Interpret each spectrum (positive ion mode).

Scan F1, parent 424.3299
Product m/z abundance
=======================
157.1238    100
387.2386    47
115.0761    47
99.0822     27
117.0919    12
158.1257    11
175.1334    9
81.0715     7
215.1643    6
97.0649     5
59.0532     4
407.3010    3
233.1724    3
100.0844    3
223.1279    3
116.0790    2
Small ions: 117.0919 C6H13O2+, 115.0761 C6H11O2+. No confident formula. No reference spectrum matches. tR 6.1 min.

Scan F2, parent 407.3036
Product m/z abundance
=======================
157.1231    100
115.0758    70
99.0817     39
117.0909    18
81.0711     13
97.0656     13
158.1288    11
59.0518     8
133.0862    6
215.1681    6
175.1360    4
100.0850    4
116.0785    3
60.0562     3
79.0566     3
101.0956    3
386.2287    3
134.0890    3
Small ions: 157.1231 C9H17O2+, 115.0758 C6H11O2+, 97.0656 C6H9O+. No confident formula. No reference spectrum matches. tR 6.1 min.

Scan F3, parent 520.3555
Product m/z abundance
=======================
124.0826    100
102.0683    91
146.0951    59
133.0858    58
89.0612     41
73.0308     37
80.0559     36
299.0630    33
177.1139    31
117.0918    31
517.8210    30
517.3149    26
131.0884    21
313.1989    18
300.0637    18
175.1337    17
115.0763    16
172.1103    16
Small ions: 117.0918 C6H13O2+, 115.0763 C6H11O2+. No confident formula. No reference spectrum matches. tR 6.1 min.

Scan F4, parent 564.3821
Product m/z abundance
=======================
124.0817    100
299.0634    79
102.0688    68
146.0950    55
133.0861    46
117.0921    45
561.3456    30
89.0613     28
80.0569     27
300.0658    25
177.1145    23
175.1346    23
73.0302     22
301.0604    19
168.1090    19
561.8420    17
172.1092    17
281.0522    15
Small ions: 117.0921 C6H13O2+. No confident formula. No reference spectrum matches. tR 6.1 min.

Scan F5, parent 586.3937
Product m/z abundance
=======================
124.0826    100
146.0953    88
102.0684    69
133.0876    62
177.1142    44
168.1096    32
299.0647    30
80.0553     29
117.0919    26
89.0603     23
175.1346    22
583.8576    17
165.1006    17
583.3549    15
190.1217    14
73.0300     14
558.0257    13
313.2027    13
Small ions: 117.0919 C6H13O2+, 89.0603 C4H9O2+. No confident formula. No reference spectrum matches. tR 6.2 min.

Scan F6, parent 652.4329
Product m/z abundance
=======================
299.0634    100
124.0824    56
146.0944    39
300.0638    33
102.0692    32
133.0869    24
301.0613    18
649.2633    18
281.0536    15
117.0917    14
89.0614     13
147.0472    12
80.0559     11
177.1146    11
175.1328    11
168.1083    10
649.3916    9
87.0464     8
Small ions: 117.0917 C6H13O2+. No confident formula. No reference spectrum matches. tR 6.2 min.

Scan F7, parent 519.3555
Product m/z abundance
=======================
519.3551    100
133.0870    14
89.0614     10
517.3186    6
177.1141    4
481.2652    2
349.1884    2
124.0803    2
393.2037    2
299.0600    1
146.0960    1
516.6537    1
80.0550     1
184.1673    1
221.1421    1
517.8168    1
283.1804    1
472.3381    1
Small ions: 146.0960 C10H12N+. No confident formula. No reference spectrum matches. tR 6.2 min.

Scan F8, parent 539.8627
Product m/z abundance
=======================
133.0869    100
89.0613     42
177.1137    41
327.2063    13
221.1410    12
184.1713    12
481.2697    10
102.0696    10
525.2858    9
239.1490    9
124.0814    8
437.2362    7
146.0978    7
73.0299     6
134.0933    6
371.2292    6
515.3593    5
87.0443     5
Small ions: 87.0443 C4H7O2+. No confident formula. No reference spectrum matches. tR 6.3 min.

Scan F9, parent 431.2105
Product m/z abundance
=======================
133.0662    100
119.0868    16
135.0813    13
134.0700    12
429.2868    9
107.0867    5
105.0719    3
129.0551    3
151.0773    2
Small ions: 135.0813 C9H11O+, 107.0867 C8H11+. No confident formula. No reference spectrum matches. tR 6.3 min.

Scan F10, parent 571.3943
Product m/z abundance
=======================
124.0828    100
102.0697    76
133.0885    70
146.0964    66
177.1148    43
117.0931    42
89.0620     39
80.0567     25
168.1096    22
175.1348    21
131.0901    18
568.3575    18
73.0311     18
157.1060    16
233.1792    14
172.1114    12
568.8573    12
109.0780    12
Small ions: 146.0964 C10H12N+. No confident formula. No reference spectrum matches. tR 6.3 min.

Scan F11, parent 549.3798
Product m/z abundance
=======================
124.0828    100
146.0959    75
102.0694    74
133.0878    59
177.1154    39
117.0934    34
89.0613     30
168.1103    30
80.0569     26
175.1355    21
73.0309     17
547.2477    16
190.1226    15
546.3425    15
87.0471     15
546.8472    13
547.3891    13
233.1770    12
Small ions: 146.0959 C10H12N+. No confident formula. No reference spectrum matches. tR 6.4 min.

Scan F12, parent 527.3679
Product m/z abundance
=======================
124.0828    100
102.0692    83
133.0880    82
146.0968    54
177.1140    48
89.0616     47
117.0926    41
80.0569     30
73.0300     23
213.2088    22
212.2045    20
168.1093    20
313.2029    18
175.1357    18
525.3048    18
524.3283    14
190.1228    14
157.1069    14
Small ions: 146.0968 C10H12N+. No confident formula. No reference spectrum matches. tR 6.4 min.

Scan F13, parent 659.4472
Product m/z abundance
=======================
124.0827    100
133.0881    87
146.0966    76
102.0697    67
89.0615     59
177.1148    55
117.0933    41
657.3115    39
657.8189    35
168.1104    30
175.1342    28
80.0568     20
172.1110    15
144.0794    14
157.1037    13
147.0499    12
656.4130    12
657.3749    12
Small ions: 146.0966 C10H12N+. No confident formula. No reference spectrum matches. tR 6.4 min.

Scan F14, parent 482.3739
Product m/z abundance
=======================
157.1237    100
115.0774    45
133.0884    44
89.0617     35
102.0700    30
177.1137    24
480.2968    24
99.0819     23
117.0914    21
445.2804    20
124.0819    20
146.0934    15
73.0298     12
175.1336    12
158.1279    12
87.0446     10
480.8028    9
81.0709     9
Small ions: 117.0914 C6H13O2+, 87.0446 C4H7O2+, 81.0709 C6H9+. No confident formula. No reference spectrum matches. tR 6.4 min.

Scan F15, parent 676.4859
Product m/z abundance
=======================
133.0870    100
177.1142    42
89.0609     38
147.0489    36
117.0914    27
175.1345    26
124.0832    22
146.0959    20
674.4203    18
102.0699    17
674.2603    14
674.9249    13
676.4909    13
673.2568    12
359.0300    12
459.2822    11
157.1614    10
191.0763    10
Small ions: 146.0959 C10H12N+, 117.0914 C6H13O2+. No confident formula. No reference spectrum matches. tR 6.4 min.

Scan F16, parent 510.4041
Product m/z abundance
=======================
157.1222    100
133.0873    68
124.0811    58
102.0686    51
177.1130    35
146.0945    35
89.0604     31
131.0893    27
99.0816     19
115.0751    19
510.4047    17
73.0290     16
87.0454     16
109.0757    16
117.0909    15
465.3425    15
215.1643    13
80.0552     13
Small ions: 109.0757 C6H9N2+, 89.0604 C4H9O2+, 73.0290 C3H5O2+. No confident formula. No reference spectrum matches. tR 6.5 min.

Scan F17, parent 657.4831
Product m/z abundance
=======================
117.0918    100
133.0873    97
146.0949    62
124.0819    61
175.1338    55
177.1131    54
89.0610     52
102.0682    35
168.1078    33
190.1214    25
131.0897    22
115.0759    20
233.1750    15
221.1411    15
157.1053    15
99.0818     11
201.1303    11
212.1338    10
Tentative composition C33H69O12+. Another ion of the same compound would help confirm this. (p = 0.51). tR 6.5 min.
Peak formulas, by exact mass: 233.1750 C12H25O4+ | 175.1338 C9H19O3+ | 117.0918 C6H13O2+ | 115.0759 C6H11O2+

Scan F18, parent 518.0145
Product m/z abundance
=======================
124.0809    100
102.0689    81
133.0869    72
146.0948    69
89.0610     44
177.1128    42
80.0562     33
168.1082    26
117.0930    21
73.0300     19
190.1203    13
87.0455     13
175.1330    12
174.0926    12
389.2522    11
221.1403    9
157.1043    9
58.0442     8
No confident formula. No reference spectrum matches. tR 6.5 min.

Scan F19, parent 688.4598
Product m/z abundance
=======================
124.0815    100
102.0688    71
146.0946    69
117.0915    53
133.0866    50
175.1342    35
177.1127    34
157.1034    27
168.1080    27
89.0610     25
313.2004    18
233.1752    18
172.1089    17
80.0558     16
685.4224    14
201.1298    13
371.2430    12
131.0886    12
Small ions: 117.0915 C6H13O2+. No confident formula. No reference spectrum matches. tR 6.6 min.

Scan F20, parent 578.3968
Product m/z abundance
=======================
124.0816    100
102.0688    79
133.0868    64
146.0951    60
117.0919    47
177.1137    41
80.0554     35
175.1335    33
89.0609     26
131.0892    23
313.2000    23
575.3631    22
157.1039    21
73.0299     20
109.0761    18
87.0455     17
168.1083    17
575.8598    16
Small ions: 117.0919 C6H13O2+, 109.0761 C6H9N2+. No confident formula. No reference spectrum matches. tR 6.6 min.

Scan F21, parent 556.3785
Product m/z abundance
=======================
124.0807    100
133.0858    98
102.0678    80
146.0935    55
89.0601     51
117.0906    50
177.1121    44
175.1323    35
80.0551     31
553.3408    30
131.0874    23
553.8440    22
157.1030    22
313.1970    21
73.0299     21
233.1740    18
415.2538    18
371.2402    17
Small ions: 89.0601 C4H9O2+. No confident formula. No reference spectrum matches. tR 6.6 min.

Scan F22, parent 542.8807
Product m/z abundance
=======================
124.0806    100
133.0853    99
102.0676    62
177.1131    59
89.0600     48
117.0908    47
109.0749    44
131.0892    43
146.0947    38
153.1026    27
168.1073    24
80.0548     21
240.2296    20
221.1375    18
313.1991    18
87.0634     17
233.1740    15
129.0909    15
Small ions: 89.0600 C4H9O2+. No confident formula. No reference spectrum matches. tR 6.6 min.

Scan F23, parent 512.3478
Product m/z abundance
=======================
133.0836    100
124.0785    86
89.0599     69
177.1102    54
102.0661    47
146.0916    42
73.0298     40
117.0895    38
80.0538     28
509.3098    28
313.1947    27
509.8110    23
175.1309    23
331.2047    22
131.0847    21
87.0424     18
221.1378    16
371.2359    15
Small ions: 146.0916 C5H12N3O2+, 102.0661 C3H8N3O+, 89.0599 C4H9O2+. No confident formula. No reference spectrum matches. tR 6.6 min.

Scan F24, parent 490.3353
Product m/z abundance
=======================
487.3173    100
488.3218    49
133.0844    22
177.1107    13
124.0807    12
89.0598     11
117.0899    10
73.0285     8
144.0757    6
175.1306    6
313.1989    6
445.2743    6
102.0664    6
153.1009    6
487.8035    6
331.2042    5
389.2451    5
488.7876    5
Small ions: 89.0598 C4H9O2+, 73.0285 C3H5O2+. No confident formula. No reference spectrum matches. tR 6.7 min.

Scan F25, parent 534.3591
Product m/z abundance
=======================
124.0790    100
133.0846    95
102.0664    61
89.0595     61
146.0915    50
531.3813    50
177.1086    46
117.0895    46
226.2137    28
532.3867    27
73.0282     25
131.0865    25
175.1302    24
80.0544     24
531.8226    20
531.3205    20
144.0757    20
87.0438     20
Small ions: 131.0865 C10H11+, 89.0595 C4H9O2+, 87.0438 C4H7O2+, 73.0282 C3H5O2+. No confident formula. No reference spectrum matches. tR 6.7 min.

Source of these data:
Source given for the study: food metagenome
Acquired on: maXis
Preparation in this study: Standard ethanol extraction of liquid foods; C18 reversed-phase UHPLC on a Bruker maXis Impact, positive polarity data-dependent MS/MS.
Sample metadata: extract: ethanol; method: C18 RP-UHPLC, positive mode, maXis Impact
Title: GFOP - Food - Plate8 normalLQ
Keywords: Global FoodOmics, GFOP, food, beverage, liquid, metabolome
